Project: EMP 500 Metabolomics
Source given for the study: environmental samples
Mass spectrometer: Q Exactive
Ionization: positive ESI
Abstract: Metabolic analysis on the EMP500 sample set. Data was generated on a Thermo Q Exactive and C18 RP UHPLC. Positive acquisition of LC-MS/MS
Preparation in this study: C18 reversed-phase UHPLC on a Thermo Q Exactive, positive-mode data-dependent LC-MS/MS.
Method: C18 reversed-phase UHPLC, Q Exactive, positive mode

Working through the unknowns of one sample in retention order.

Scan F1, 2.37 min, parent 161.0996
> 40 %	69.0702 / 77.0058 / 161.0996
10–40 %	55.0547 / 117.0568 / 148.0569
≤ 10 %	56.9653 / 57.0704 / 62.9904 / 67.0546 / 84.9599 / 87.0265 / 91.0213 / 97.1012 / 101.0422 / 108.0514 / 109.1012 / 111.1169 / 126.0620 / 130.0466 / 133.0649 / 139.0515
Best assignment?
Ion C8H17OS+, likely [M+H]+ of C8H16OS; structure open.
Assigned peaks: m/z 161.0996 C8H17OS+ precursor; m/z 111.1169 C8H15+; m/z 109.1012 C8H13+; m/z 101.0422 C5H9S+; m/z 97.1012 C7H13+; m/z 91.0213 C3H7OS+; m/z 87.0265 C4H7S+; m/z 77.0058 C2H5OS+; m/z 69.0702 C5H9+; m/z 67.0546 C5H7+; m/z 62.9904 CH3OS+; m/z 57.0704 C4H9+; m/z 55.0547 C4H7+
Possible structures for C8H16OS [M+H]+ (probability): 1-sulfinyloctane, CCCCCCCC=S=O (22%); 3-butyl-1-oxido-2,3,4,5-tetrahydrothiophen-1-ium, CCCCC1CC[S+]([O-])C1 (4%); 2,4,6-trimethylthiane 1-oxide, CC1CC(C)S(=O)C(C)C1 (4%); something else (70%)

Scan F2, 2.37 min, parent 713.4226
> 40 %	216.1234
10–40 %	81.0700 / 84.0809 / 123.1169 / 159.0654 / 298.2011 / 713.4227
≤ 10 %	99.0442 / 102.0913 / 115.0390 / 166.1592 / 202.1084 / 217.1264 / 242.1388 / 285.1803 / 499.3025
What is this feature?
Best ion formula, uncertain: C36H61N2O12+.
Assigned peaks: m/z 713.4227 C36H61N2O12+ precursor; m/z 499.3025 C25H43N2O8+; m/z 298.2011 C16H28NO4+; m/z 285.1803 C14H25N2O4+; m/z 242.1388 C12H20NO4+; m/z 216.1234 C10H18NO4+; m/z 202.1084 C9H16NO4+; m/z 166.1592 C11H20N+; m/z 159.0654 C7H11O4+; m/z 123.1169 C9H15+; m/z 115.0390 C5H7O3+; m/z 102.0913 C5H12NO+; m/z 99.0442 C5H7O2+; m/z 84.0809 C5H10N+; m/z 81.0700 C6H9+

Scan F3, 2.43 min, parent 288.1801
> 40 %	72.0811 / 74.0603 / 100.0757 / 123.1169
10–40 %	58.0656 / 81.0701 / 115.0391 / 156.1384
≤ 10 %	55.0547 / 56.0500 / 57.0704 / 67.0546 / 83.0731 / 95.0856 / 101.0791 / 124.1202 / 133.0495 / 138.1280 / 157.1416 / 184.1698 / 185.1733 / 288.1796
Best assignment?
Likely COC(=O)CCC(=O)OC1CC(C)(C)N(O)C(C)(C)C1 (C14H25NO5, [M+H]+).
Assigned peaks: m/z 288.1796 C14H26NO5+ precursor; m/z 184.1698 C11H22NO+; m/z 156.1384 C9H18NO+; m/z 133.0495 C5H9O4+; m/z 123.1169 C9H15+; m/z 115.0391 C5H7O3+; m/z 100.0757 C5H10NO+; m/z 95.0856 C7H11+; m/z 81.0701 C6H9+; m/z 74.0603 C3H8NO+; m/z 72.0811 C4H10N+; m/z 58.0656 C3H8N+; m/z 56.0500 C3H6N+
Possible structures for C14H25NO5 [M+H]+ (probability): COC(=O)CCC(=O)OC1CC(C)(C)N(O)C(C)(C)C1 (73%); something else (27%)

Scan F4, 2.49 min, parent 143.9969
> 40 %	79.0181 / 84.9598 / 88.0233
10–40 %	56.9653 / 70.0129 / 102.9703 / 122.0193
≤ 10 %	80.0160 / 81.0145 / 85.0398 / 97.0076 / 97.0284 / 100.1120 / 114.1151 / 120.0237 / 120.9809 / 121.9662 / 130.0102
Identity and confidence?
Low-mass fragments fit 79.0181 C5H3O+.

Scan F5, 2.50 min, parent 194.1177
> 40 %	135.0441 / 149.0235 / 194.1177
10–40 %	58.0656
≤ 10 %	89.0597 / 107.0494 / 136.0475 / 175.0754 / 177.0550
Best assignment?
Ion formula C11H16NO2+; adduct and structure open. This scan alone may not settle the call.

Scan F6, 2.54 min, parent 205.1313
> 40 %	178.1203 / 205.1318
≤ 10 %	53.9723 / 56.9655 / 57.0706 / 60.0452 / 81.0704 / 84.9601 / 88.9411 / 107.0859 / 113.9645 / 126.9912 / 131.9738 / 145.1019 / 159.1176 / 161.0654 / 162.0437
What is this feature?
Ion formula C10H18N2NaO+; adduct and structure open. This scan alone may not settle the call.
Assigned peaks: m/z 205.1318 C10H18N2NaO+ precursor; m/z 178.1203 C9H17NNaO+; m/z 107.0859 C8H11+; m/z 81.0704 C6H9+; m/z 57.0706 C4H9+

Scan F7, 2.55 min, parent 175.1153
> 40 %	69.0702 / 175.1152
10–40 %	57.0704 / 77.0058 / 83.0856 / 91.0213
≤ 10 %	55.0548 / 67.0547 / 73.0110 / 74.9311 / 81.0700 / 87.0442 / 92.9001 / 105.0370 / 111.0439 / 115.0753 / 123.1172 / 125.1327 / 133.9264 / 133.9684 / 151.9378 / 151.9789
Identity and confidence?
Ion C9H19OS+, likely [M+H]+ of C9H18OS; structure open.
Assigned peaks: m/z 175.1152 C9H19OS+ precursor; m/z 125.1327 C9H17+; m/z 123.1172 C9H15+; m/z 105.0370 C4H9OS+; m/z 91.0213 C3H7OS+; m/z 83.0856 C6H11+; m/z 81.0700 C6H9+; m/z 77.0058 C2H5OS+; m/z 73.0110 C3H5S+; m/z 69.0702 C5H9+; m/z 67.0547 C5H7+; m/z 57.0704 C4H9+; m/z 55.0548 C4H7+

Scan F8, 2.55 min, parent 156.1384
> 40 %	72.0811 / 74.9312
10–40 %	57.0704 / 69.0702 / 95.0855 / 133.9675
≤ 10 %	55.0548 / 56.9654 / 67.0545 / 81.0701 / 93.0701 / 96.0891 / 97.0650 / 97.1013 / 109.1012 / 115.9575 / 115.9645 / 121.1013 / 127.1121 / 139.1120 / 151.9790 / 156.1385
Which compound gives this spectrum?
Ion formula C9H18NO+; adduct and structure open. Much of the strong signal is not assigned to this ion.
